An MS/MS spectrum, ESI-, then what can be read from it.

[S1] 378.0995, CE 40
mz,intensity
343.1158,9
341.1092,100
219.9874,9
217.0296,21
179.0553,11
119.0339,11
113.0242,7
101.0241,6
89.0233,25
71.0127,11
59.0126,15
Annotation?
No confident formula. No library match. Retention 1.3 min.

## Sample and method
Organism or sample type: Triticum aestivum
Instrument: Thermo Q Exactive HF-X Orbitrap
Strain: Zhengmai 7698
Method: negative polarity, C18
Extract: 80% methanol
Material: grain
Sample metadata: sample source: wheat grains; chromatography: Reversed phase; Thermo Hypersil GOLD C18 (100 x 2.1mm, 1.9um)
Study: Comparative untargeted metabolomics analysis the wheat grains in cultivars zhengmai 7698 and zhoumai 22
